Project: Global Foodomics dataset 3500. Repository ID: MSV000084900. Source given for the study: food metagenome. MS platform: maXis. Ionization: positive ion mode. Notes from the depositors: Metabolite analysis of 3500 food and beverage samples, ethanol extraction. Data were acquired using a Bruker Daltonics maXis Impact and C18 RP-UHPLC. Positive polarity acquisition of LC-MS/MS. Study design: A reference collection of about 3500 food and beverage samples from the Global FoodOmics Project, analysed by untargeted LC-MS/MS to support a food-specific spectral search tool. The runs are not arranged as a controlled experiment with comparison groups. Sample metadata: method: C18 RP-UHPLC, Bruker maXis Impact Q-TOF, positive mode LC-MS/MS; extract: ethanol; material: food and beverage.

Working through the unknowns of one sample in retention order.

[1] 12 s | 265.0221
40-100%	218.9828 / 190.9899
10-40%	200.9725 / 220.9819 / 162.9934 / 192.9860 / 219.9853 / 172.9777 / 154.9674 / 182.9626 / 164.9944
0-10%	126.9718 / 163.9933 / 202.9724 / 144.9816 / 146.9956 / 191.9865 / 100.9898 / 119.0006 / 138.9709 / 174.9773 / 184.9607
Likely inorganic or metal-containing ion. Confidence 0.80.

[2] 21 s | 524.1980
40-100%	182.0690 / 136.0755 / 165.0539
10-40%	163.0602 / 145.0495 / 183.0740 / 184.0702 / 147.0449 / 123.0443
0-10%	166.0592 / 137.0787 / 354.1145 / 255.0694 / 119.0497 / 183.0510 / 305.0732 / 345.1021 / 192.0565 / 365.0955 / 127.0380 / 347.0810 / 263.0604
Best ion formula, uncertain: C21H34NO14+. This ion alone may not settle the call. Confidence 0.61.
Peaks: 119.0497 C8H7O+; 123.0443 C7H7O2+; 127.0380 C6H7O3+; 136.0755 C8H10NO+; 145.0495 C6H9O4+; 147.0449 C9H7O2+; 163.0602 C6H11O5+; 165.0539 C9H9O3+; 345.1021 C11H21O12+; 347.0810 C10H19O13+

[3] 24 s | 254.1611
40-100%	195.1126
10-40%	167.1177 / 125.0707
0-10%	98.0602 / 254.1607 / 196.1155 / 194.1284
Tentatively Verpacamide A, NC(N)=NCCCC1NC(=O)C2CCCN2C1=O or a related isomer (C11H19N5O2, [M+H]+). Confidence 0.68.
Possible structures for C11H19N5O2 [M+H]+ (probability): Verpacamide A, NC(N)=NCCCC1NC(=O)C2CCCN2C1=O (68%); something else (32%)
Peaks: 98.0602 C5H8NO+; 125.0707 C6H9N2O+; 167.1177 C9H15N2O+ loss of C2H5N3O; 194.1284 C10H16N3O+ loss of CH4N2O; 195.1126 C10H15N2O2+ loss of CH5N3; 254.1607 C11H20N5O2+ precursor

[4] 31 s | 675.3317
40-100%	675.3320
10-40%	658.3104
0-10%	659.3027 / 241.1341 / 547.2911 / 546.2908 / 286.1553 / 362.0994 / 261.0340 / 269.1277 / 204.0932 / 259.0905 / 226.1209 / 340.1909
C27H47N8O12+; most likely C27H46N8O12 as [M+H]+. No structure assigned. A better scan would help confirm this. Confidence 0.82.
Possible structures for C27H46N8O12 [M+H]+ (probability): CC(C)CC(NC(=O)C(CCC(=O)O)NC(=O)C(N)CCCN=C(N)N)C(=O)NC(CCC(=O)O)C(=O)NC(CCC(=O)O)C(=O)O (13%); CCC(C)C(NC(=O)C(CCC(=O)O)NC(=O)C(N)CCCNC(=N)N)C(=O)NC(CCC(=O)O)C(=O)NC(CCC(=O)O)C(=O)O (in silico) (4%); something else (83%)
Peaks: 204.0932 C16H12+•; 226.1209 C13H14N4+•; 241.1341 C15H17N2O+; 259.0905 C8H13N5O5+•; 269.1277 C16H17N2O2+; 286.1553 C16H20N3O2+; 340.1909 C21H26NO3+; 362.0994 C17H12N7O3+; 547.2911 C19H43N6O12+; 675.3320 C27H47N8O12+ precursor

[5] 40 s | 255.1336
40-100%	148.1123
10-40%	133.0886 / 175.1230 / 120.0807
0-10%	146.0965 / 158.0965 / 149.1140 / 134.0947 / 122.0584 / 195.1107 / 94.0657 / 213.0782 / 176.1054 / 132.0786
C12H19N2O4+; most likely C12H18N2O4 as [M+H]+. No structure assigned. Confidence 0.89.
Possible structures for C12H18N2O4 [M+H]+ (probability): pyrraline, NC(CCCCn1c(C=O)ccc1CO)C(=O)O (30%); something else (70%)
Peaks: 94.0657 C6H8N+; 120.0807 C8H10N+; 133.0886 C9H11N+•; 146.0965 C10H12N+; 148.1123 C10H14N+; 158.0965 C11H12N+ loss of CH7NO4; 175.1230 C11H15N2+ loss of CH4O4

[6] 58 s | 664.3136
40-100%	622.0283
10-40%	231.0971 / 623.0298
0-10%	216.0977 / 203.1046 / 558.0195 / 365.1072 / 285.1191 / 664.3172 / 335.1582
Best ion formula, uncertain: C26H46N7O13+. A better scan would help confirm this. Much of the strong signal is not assigned to this ion.

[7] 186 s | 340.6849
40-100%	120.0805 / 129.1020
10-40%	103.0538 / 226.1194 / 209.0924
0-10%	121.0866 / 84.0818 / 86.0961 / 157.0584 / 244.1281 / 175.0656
By mass alone: 129.1020 C6H13N2O+, 120.0805 C8H10N+, 103.0538 C8H7+, 86.0961 C5H12N+. Commonly read as 120.0805 (phenylalanine immonium), though other structures fit.

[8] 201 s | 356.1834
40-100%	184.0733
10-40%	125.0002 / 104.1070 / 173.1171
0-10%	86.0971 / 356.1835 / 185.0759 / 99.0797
Probably LPC 6:0, C14H30NO7P, as [M+H]+. Confidence 0.75.
Peaks: 86.0971 C5H12N+; 104.1070 C5H14NO+; 125.0002 C2H6O4P+; 173.1171 C9H17O3+; 184.0733 C5H15NO4P+; 356.1835 C14H31NO7P+ precursor

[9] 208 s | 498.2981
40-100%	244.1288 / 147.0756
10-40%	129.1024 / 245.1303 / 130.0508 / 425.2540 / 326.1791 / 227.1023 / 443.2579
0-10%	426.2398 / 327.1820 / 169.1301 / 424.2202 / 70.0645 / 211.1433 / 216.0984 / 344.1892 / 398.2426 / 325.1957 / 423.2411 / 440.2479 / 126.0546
By mass alone: 129.1024 C6H13N2O+, 126.0546 C6H8NO2+.

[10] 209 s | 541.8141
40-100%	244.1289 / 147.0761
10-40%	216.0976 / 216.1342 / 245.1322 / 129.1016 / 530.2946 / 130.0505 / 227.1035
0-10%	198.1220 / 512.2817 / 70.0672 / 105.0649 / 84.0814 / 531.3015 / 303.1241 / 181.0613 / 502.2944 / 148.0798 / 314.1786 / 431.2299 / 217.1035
By mass alone: 147.0761 C5H11N2O3+, 129.1016 C6H13N2O+.

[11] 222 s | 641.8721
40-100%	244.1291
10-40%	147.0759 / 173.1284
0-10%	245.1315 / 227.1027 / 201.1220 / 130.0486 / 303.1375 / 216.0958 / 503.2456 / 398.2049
By mass alone: 173.1284 C8H17N2O2+, 147.0759 C5H11N2O3+.

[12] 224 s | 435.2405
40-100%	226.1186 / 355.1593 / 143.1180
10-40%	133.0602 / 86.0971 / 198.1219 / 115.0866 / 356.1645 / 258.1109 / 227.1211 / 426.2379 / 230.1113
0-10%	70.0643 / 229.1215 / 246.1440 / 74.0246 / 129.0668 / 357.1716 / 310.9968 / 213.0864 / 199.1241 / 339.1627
By mass alone: 143.1180 C7H15N2O+, 115.0866 C5H11N2O+.

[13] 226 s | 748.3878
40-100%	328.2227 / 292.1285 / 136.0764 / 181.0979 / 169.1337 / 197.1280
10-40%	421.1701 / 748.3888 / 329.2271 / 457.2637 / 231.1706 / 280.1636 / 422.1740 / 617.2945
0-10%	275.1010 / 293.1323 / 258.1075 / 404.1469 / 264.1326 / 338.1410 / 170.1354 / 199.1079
Tentatively CC(C)CC(NC(=O)C(NC(=O)C1CCCN1C(=O)C(CCC(=O)O)NC(=O)C(CCC(N)=O)NC(=O)C(N)Cc1ccc(O)cc1)C(C)C)C(=O)O or a related isomer (C35H53N7O11, [M+H]+). Confidence 0.52.
Possible structures for C35H53N7O11 [M+H]+ (probability): CC(C)CC(NC(=O)C(NC(=O)C1CCCN1C(=O)C(CCC(=O)O)NC(=O)C(CCC(N)=O)NC(=O)C(N)Cc1ccc(O)cc1)C(C)C)C(=O)O (37%); something else (63%)
Peaks: 136.0764 C8H10NO+; 169.1337 C9H17N2O+; 197.1280 C10H17N2O2+; 199.1079 C9H15N2O3+; 231.1706 C11H23N2O3+; 258.1075 C10H16N3O5+; 280.1636 C12H20N6O2+•; 292.1285 C14H18N3O4+; 328.2227 C16H30N3O4+; 338.1410 C9H20N7O7+; 404.1469 C20H18N7O3+; 748.3888 C35H54N7O11+ precursor

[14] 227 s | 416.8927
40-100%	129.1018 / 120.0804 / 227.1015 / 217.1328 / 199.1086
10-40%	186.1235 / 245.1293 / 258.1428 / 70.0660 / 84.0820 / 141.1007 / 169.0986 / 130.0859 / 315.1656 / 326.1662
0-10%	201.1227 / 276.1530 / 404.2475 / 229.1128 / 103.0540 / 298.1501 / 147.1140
By mass alone: 130.0859 C6H12NO2+, 129.1018 C6H13N2O+, 120.0804 C8H10N+, 103.0540 C8H7+. Commonly read as 120.0804 (phenylalanine immonium), though other structures fit.

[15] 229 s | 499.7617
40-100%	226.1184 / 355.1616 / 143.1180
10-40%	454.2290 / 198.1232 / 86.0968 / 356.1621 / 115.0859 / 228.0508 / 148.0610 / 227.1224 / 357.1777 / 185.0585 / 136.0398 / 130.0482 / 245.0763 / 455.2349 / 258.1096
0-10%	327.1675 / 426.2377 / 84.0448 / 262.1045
By mass alone: 143.1180 C7H15N2O+, 86.0968 C5H12N+, 84.0448 C4H6NO+. Commonly read as 86.0968 (leucine or isoleucine immonium), though other structures fit.

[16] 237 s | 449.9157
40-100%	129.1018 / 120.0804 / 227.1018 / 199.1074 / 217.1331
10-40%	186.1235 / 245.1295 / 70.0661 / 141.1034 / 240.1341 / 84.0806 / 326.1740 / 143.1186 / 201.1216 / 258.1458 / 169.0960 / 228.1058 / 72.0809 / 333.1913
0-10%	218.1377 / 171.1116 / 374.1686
By mass alone: 129.1018 C6H13N2O+, 120.0804 C8H10N+, 84.0806 C5H10N+, 72.0809 C4H10N+. Commonly read as 120.0804 (phenylalanine immonium), 84.0806 (lysine or pipecolate immonium), though other structures fit.

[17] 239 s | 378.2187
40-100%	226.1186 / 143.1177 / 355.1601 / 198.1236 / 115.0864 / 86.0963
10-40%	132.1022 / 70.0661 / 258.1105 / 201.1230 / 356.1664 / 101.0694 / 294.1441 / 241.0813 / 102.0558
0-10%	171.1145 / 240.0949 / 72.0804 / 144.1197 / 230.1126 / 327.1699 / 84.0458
By mass alone: 143.1177 C7H15N2O+, 132.1022 C6H14NO2+, 115.0864 C5H11N2O+, 86.0963 C5H12N+, 72.0804 C4H10N+. Commonly read as 86.0963 (leucine or isoleucine immonium), though other structures fit.

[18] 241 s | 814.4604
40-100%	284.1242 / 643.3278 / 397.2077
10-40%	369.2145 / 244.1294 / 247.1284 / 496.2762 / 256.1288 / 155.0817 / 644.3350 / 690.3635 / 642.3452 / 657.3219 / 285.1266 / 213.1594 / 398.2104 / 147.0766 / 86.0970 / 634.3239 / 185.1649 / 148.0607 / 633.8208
By mass alone: 155.0817 C7H11N2O2+, 148.0607 C5H10NO4+, 147.0766 C5H11N2O3+.

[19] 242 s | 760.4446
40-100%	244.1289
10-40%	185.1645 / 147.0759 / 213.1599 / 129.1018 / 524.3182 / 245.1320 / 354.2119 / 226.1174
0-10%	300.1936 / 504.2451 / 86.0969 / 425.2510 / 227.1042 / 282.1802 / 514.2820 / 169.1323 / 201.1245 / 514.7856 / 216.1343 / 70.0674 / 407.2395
By mass alone: 147.0759 C5H11N2O3+, 129.1018 C6H13N2O+.

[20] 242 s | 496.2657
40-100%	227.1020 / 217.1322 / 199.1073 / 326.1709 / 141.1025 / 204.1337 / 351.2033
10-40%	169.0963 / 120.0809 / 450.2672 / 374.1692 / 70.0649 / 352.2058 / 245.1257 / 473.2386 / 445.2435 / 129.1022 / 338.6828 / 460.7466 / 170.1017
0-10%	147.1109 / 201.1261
By mass alone: 141.1025 C7H13N2O+, 129.1022 C6H13N2O+, 120.0809 C8H10N+, 70.0649 C4H8N+. Commonly read as 120.0809 (phenylalanine immonium), 70.0649 (proline immonium), though other structures fit.

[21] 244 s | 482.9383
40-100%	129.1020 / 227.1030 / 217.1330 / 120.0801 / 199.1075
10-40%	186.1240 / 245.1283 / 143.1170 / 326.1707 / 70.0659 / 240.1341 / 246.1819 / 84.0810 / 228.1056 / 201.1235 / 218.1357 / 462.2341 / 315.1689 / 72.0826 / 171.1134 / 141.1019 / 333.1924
By mass alone: 141.1019 C7H13N2O+, 129.1020 C6H13N2O+, 84.0810 C5H10N+. Commonly read as 84.0810 (lysine or pipecolate immonium), though other structures fit.

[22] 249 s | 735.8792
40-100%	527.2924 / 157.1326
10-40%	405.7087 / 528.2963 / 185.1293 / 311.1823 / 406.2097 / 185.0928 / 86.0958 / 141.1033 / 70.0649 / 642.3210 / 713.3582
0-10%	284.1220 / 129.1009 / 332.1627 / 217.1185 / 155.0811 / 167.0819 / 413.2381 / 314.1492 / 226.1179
By mass alone: 167.0819 C8H11N2O2+, 155.0811 C7H11N2O2+, 86.0958 C5H12N+, 70.0649 C4H8N+.
